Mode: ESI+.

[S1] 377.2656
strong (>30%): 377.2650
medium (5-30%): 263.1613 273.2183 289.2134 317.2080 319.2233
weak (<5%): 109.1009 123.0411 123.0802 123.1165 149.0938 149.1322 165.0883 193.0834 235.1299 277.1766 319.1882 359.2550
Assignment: C21H38NaO4+; most likely C21H38O4 as [M+Na]+. No structure assigned. Eluted at 553 s.
Assigned peaks: 109.1009: C8H13+; 123.0802: C8H11O+; 123.1165: C9H15+; 149.0938: C8H14NaO+; 149.1322: C11H17+; 165.0883: C8H14NaO2+; 193.0834: C9H14NaO3+; 235.1299: C12H20NaO3+; 263.1613: C14H24NaO3+; 273.2183: C17H30NaO+; 277.1766: C15H26NaO3+; 289.2134: C17H30NaO2+ loss of C4H8O2; 317.2080: C18H30NaO3+ loss of C3H8O; 319.2233: C18H32NaO3+ loss of C3H6O; 359.2550: C21H36NaO3+ loss of H2O; 377.2650: C21H38NaO4+ precursor

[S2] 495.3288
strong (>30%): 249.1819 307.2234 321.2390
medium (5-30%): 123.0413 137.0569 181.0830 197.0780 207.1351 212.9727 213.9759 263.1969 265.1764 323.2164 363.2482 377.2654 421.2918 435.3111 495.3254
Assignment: Best ion formula, uncertain: C26H48NaO7+. This ion alone may not settle the call. Eluted at 554 s.
Assigned peaks: 137.0569: C6H10NaO2+; 181.0830: C8H14NaO3+; 197.0780: C8H14NaO4+; 207.1351: C11H20NaO2+; 249.1819: C14H26NaO2+; 263.1969: C15H28NaO2+; 265.1764: C14H26NaO3+; 307.2234: C17H32NaO3+; 321.2390: C18H34NaO3+; 363.2482: C20H36NaO4+; 377.2654: C21H38NaO4+; 421.2918: C23H42NaO5+ loss of C3H6O2; 495.3254: C26H48NaO7+ precursor

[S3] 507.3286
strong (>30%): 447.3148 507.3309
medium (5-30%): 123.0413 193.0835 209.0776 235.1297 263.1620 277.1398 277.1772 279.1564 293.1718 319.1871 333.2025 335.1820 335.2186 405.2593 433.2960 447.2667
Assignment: No confident formula. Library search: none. Eluted at 556 s.

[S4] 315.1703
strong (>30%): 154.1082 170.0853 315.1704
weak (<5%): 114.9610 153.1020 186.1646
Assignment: Small ions: 154.1082 C6H12N5+, 153.1020 C8H13N2O+. No confident formula. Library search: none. Eluted at 558 s.

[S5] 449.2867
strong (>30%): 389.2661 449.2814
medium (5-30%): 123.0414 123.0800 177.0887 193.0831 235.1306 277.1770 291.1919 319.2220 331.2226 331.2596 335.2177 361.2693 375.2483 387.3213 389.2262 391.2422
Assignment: Mass differences fit C2H4O2 to 389.2661. Small ions: 123.0800 C8H11O+. Tentative formulas, best first: C24H42NaO6+, score 0.10. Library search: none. Eluted at 565 s.

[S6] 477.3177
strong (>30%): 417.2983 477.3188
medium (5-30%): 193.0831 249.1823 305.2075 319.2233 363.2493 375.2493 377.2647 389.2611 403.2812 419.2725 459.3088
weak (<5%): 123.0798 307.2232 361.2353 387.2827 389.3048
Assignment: C26H46NaO6+; most likely C26H46O6 as [M+Na]+. No structure assigned. Eluted at 565 s.
Assigned peaks: 123.0798: C8H11O+; 193.0831: C9H14NaO3+; 249.1823: C14H26NaO2+; 305.2075: C17H30NaO3+; 307.2232: C17H32NaO3+; 319.2233: C18H32NaO3+; 363.2493: C20H36NaO4+; 375.2493: C21H36NaO4+; 377.2647: C21H38NaO4+; 389.3048: C25H41O3+ loss of CH5NaO3; 403.2812: C23H40NaO4+ loss of C3H6O2; 417.2983: C26H41O4+ loss of H5NaO2; 477.3188: C26H46NaO6+ precursor

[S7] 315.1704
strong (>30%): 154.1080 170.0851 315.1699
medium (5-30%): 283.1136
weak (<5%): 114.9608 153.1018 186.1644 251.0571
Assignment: Small ions: 154.1080 C6H12N5+, 153.1018 C8H13N2O+. No confident formula. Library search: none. Eluted at 570 s.

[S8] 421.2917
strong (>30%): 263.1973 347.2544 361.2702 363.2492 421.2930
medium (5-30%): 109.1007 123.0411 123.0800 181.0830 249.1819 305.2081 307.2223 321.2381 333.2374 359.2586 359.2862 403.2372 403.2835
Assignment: Best ion formula, uncertain: C23H42NaO5+. Eluted at 570 s.
Assigned peaks: 109.1007: C8H13+; 123.0800: C8H11O+; 181.0830: C8H14NaO3+; 249.1819: C14H26NaO2+; 263.1973: C15H28NaO2+; 305.2081: C17H30NaO3+; 307.2223: C17H32NaO3+; 321.2381: C18H34NaO3+; 347.2544: C20H36NaO3+ loss of C3H6O2; 361.2702: C21H38NaO3+ loss of C2H4O2; 363.2492: C20H36NaO4+ loss of C3H6O; 421.2930: C23H42NaO5+ precursor

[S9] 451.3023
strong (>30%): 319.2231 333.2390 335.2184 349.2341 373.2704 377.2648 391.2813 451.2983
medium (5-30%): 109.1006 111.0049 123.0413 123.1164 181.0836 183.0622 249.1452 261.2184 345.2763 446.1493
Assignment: Mass differences fit C2H4O2 to 391.2813. Small ions: 123.1164 C9H15+, 109.1006 C8H13+. No confident formula. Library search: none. Eluted at 572 s.

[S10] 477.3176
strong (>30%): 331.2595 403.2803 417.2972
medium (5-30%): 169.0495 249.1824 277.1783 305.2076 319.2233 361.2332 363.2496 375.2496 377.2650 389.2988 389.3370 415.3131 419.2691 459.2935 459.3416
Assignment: Mass differences fit C2H4O2 to 417.2972, C6H10O4 to 331.2595. Tentative formulas, best first: C26H46NaO6+, score 0.11. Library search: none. Eluted at 577 s.

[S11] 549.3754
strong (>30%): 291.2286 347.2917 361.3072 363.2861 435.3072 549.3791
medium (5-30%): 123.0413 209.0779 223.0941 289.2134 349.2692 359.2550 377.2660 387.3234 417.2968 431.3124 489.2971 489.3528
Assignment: Mass differences fit C2H4O2 to 489.3528, C6H10O5 to 387.3234. Tentative formulas, best first: C30H54NaO7+, score 0.42. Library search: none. Eluted at 587 s.

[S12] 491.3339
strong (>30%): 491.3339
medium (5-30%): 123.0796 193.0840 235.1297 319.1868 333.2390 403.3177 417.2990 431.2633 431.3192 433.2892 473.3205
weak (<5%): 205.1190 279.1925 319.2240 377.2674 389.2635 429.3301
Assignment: Best ion formula, uncertain: C27H48NaO6+. This scan alone may not settle the call. Eluted at 588 s.
Assigned peaks: 123.0796: C8H11O+; 205.1190: C11H18NaO2+; 235.1297: C12H20NaO3+; 279.1925: C15H28NaO3+; 319.1868: C17H28NaO4+; 319.2240: C18H32NaO3+; 333.2390: C19H34NaO3+; 377.2674: C23H37O4+; 389.2635: C22H38NaO4+; 403.3177: C24H44NaO3+ loss of C3H4O3; 417.2990: C26H41O4+ loss of CH7NaO2; 473.3205: C27H46NaO5+ loss of H2O; 491.3339: C27H48NaO6+ precursor

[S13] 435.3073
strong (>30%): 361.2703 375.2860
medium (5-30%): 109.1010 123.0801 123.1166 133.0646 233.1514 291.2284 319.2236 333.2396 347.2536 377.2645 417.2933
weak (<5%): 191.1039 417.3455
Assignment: C24H44NaO5+; most likely C24H44O5 as [M+Na]+. No structure assigned. Eluted at 600 s.
Assigned peaks: 109.1010: C8H13+; 123.0801: C8H11O+; 123.1166: C9H15+; 133.0646: C9H9O+; 191.1039: C10H16NaO2+; 291.2284: C17H32NaO2+; 319.2236: C18H32NaO3+; 333.2396: C19H34NaO3+; 347.2536: C20H36NaO3+ loss of C4H8O2; 361.2703: C21H38NaO3+ loss of C3H6O2; 375.2860: C22H40NaO3+ loss of C2H4O2; 377.2645: C21H38NaO4+ loss of C3H6O

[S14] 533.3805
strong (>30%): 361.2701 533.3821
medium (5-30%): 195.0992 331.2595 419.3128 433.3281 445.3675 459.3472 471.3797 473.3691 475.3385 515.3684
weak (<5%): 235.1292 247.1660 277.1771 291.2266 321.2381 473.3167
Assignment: C30H54NaO6+; most likely C30H54O6 as [M+Na]+. No structure assigned. Eluted at 615 s.
Assigned peaks: 195.0992: C9H16NaO3+; 235.1292: C12H20NaO3+; 247.1660: C14H24NaO2+; 277.1771: C15H26NaO3+; 321.2381: C18H34NaO3+; 331.2595: C20H36NaO2+; 361.2701: C21H38NaO3+; 433.3281: C25H46NaO4+; 445.3675: C29H49O3+ loss of CH5NaO3; 471.3797: C29H52NaO3+ loss of CH2O3; 515.3684: C30H52NaO5+ loss of H2O; 533.3821: C30H54NaO6+ precursor

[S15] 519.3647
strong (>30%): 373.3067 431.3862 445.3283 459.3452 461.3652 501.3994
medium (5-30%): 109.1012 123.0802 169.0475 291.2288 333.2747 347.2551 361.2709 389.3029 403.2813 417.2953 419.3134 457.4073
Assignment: Best ion formula, uncertain: C29H52NaO6+. Eluted at 616 s.
Assigned peaks: 109.1012: C8H13+; 123.0802: C8H11O+; 169.0475: C6H10NaO4+; 291.2288: C17H32NaO2+; 333.2747: C20H38NaO2+; 347.2551: C20H36NaO3+; 361.2709: C21H38NaO3+; 373.3067: C23H42NaO2+; 389.3029: C25H41O3+; 403.2813: C23H40NaO4+; 417.2953: C24H42NaO4+; 419.3134: C26H43O4+; 459.3452: C29H47O4+ loss of H5NaO2

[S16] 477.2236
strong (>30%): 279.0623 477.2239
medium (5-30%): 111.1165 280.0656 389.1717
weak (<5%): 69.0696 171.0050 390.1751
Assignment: [M+Na]+ of C27H34O6; a weak lead is CC(C)C(=O)OCC(C)(C)C(OC(=O)c1ccccc1C(=O)OCc1ccccc1)C(C)C or something close to it. Class: Benzene and substituted derivatives. Eluted at 624 s.
Structure candidates for C27H34O6 [M+Na]+, most likely first: CC(C)C(=O)OCC(C)(C)C(OC(=O)c1ccccc1C(=O)OCc1ccccc1)C(C)C, p=0.56; CCCC(=O)OCC(C)(C)C(OC(=O)c1ccccc1C(=O)OCc1ccccc1)C(C)C, p=0.08; CC(C)C(=O)OC(C(C)C)C(C)(C)COC(=O)c1ccccc1C(=O)OCc1ccccc1 (in silico), p=0.03; other, p=0.33
Assigned peaks: 69.0696: C5H9+; 111.1165: C8H15+; 279.0623: C15H12NaO4+; 389.1717: C23H26NaO4+ loss of C4H8O2; 477.2239: C27H34NaO6+ precursor

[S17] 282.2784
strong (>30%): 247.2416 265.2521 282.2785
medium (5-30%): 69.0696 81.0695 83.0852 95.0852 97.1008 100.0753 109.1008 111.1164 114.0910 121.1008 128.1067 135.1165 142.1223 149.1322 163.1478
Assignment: Tentatively the lipid FA 18:1 amide (C18H35NO, [M+H]+). Eluted at 632 s.
Assigned peaks: 69.0696: C5H9+; 81.0695: C6H9+; 83.0852: C6H11+; 95.0852: C7H11+; 97.1008: C7H13+; 100.0753: C5H10NO+; 109.1008: C8H13+; 111.1164: C8H15+; 114.0910: C6H12NO+; 121.1008: C9H13+; 128.1067: C7H14NO+; 135.1165: C10H15+; 142.1223: C8H16NO+; 149.1322: C11H17+; 247.2416: C18H31+ loss of H2O + NH3; 265.2521: C18H33O+ loss of NH3; 282.2785: C18H36NO+ precursor

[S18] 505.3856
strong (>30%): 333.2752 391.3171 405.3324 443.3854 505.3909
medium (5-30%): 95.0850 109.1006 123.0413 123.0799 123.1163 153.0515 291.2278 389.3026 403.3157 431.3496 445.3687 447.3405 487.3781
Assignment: Small ions: 123.1163 C9H15+, 123.0799 C8H11O+, 109.1006 C8H13+, 95.0850 C7H11+. No confident formula. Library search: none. Eluted at 633 s.

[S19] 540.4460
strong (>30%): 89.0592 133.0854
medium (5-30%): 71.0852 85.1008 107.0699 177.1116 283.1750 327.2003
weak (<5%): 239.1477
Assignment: [M+NH4]+ of C28H58O8; a weak lead is CCCCCCCCCCCCCCOCCOCCOCCOCCOCCOCCOCCO or something close to it. Eluted at 642 s.
Structure candidates for C28H58O8 [M+NH4]+, most likely first: CCCCCCCCCCCCCCOCCOCCOCCOCCOCCOCCOCCO, p=0.58; other, p=0.42
Assigned peaks: 71.0852: C5H11+; 85.1008: C6H13+; 107.0699: C4H11O3+; 239.1477: C10H23O6+; 283.1750: C12H27O7+; 327.2003: C14H31O8+

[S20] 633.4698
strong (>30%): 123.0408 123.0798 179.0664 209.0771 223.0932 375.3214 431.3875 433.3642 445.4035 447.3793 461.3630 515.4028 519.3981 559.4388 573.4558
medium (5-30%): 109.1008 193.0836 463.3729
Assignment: Small ions: 123.0798 C8H11O+, 109.1008 C8H13+. No confident formula. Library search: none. Eluted at 645 s.

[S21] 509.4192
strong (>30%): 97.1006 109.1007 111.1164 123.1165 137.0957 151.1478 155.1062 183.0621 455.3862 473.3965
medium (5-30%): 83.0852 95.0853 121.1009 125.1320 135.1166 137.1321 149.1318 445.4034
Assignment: Best ion formula, uncertain: C31H57O5+. Eluted at 645 s.
Assigned peaks: 83.0852: C6H11+; 95.0853: C7H11+; 97.1006: C7H13+; 109.1007: C8H13+; 111.1164: C8H15+; 121.1009: C9H13+; 123.1165: C9H15+; 125.1320: C9H17+; 135.1166: C10H15+; 137.0957: C9H13O+; 137.1321: C10H17+; 149.1318: C11H17+; 151.1478: C11H19+; 155.1062: C9H15O2+; 445.4034: C30H53O2+ loss of CH2O2 + H2O; 455.3862: C31H51O2+ loss of 3 H2O; 473.3965: C31H53O3+ loss of 2 H2O

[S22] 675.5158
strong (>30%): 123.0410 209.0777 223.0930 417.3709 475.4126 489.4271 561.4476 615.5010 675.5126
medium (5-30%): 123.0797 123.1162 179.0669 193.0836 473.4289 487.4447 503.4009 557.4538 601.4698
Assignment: Small ions: 123.1162 C9H15+, 123.0797 C8H11O+. No confident formula. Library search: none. Eluted at 667 s.

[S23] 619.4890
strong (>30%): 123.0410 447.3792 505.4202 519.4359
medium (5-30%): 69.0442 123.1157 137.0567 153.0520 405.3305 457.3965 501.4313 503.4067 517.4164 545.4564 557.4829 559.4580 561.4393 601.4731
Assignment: Small ions: 69.0442 C3H5N2+. No confident formula. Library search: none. Eluted at 670 s.

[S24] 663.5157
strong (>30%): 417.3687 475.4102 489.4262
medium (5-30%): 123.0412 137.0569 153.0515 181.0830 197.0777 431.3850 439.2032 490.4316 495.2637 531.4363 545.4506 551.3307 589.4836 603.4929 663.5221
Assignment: Mass differences fit C2H4O2 to 603.4929. No confident formula. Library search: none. Eluted at 674 s.

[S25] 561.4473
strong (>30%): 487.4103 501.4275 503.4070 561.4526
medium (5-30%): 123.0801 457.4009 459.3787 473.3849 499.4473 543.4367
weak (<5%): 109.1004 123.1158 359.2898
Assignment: Mass differences fit H2O to 543.4367. Small ions: 123.1158 C9H15+, 123.0801 C8H11O+, 109.1004 C8H13+. Tentative formulas, best first: C33H62NaO5+, score 0.23. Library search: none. Eluted at 676 s.

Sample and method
Mass spectrometer: LTQ Orbitrap Elite
Study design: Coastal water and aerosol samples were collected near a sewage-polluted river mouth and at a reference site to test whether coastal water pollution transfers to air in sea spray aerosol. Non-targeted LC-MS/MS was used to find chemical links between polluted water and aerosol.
Run type: standard
Material: sea spray aerosol on filter
Dataset: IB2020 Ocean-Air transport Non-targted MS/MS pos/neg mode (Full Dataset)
